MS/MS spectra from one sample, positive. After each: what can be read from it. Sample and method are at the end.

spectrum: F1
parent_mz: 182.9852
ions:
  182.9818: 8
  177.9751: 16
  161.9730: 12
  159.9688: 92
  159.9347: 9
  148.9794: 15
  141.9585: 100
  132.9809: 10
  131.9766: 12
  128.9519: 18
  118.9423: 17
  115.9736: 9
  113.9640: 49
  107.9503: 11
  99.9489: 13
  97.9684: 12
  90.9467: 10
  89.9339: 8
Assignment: Likely inorganic or metal-containing ion. A better scan would help confirm this. (p = 0.74). Eluted at 35 s.

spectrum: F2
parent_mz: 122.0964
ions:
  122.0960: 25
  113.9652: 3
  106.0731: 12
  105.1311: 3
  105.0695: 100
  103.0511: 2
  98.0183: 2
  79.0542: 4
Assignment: Ion formula C8H12N+; adduct and structure open. Likely class: Benzene and substituted derivatives. A better scan would help confirm this. (p = 0.95). Eluted at 37 s.
Peaks:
  79.0542 C6H7+
  105.0695 C8H9+
  122.0960 C8H12N+ precursor

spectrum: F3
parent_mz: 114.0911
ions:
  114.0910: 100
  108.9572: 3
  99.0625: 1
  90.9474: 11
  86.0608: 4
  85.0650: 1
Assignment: Likely formula C6H11NO ([M+H]+, ion C6H12NO+). Eluted at 56 s.

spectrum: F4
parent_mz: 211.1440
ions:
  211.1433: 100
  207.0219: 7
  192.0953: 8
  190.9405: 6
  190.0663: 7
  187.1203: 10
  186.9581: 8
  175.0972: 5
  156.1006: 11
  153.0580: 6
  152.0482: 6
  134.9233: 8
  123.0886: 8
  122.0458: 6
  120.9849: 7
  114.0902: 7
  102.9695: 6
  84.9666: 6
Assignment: Ion formula probably C11H19N2O2+. Eluted at 61 s.

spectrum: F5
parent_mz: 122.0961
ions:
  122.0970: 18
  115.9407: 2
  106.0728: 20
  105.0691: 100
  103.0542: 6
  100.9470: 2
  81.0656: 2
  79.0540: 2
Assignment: Ion formula probably C8H12N+. A better scan would help confirm this. (p = 0.86). Eluted at 64 s.
Peaks:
  105.0691 C8H9+
  122.0970 C8H12N+ precursor

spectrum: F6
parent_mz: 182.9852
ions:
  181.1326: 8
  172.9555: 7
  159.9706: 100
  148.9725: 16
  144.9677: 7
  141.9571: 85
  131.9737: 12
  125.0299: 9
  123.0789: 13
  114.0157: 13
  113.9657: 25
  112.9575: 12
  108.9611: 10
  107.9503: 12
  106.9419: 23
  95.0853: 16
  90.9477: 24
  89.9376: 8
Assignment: Likely inorganic or metal-containing ion. A better scan would help confirm this. (p = 0.78). Eluted at 65 s.

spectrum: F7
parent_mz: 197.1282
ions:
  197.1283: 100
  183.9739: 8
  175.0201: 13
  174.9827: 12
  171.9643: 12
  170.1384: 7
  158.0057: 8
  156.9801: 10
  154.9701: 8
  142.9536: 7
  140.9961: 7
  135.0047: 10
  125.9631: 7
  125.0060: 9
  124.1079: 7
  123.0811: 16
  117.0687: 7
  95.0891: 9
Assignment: Ion formula probably C10H17N2O2+. Eluted at 77 s.

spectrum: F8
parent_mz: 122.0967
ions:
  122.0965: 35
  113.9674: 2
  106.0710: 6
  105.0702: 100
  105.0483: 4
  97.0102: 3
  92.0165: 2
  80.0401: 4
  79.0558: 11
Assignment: Ion formula C8H12N+; adduct and structure open. A better scan would help confirm this. (p = 0.95). Eluted at 90 s.
Peaks:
  105.0702 C8H9+
  122.0965 C8H12N+ precursor

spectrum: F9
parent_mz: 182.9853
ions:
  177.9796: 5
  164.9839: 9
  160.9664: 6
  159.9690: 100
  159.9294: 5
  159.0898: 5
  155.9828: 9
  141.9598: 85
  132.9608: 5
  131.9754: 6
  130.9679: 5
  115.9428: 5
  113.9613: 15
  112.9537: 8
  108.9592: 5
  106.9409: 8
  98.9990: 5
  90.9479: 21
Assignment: Likely inorganic or metal-containing ion. (p = 0.80). Eluted at 97 s.

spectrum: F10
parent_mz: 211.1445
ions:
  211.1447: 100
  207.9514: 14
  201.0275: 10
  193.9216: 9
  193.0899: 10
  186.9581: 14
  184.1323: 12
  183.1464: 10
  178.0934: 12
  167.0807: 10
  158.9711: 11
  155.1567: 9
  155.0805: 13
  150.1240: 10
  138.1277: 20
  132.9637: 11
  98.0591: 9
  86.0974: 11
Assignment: Ion formula probably C11H19N2O2+. Eluted at 107 s.

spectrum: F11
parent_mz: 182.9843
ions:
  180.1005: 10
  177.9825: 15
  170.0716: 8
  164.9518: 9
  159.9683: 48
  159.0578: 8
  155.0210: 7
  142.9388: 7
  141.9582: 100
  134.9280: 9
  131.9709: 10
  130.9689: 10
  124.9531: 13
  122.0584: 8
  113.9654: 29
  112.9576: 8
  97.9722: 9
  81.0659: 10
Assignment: Likely inorganic or metal-containing ion. A better scan would help confirm this. (p = 0.78). Eluted at 129 s.

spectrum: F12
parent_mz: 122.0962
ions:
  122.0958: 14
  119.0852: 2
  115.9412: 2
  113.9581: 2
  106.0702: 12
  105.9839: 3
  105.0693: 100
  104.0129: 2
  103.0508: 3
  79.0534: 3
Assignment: Ion formula C8H12N+; adduct and structure open. Likely class: Benzene and substituted derivatives. A better scan would help confirm this. (p = 0.93). Eluted at 142 s.
Peaks:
  105.0693 C8H9+
  122.0958 C8H12N+ precursor

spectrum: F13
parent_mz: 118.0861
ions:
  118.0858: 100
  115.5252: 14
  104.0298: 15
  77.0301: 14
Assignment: Ion formula probably C5H12NO2+. A better scan would help confirm this. Eluted at 163 s.

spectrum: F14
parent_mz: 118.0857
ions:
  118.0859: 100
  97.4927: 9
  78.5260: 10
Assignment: Ion formula probably C5H12NO2+. A better scan would help confirm this. Eluted at 164 s.

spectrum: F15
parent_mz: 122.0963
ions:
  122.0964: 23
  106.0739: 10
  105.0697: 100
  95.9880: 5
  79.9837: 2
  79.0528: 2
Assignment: Ion formula C8H12N+; adduct and structure open. A better scan would help confirm this. (p = 0.95). Eluted at 173 s.
Peaks:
  105.0697 C8H9+
  122.0964 C8H12N+ precursor

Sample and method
MS platform: maXis
Study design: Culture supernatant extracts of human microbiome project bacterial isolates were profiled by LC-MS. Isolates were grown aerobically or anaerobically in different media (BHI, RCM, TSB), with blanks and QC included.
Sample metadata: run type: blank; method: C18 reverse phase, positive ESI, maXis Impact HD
Title: HMP cultures full set
Repository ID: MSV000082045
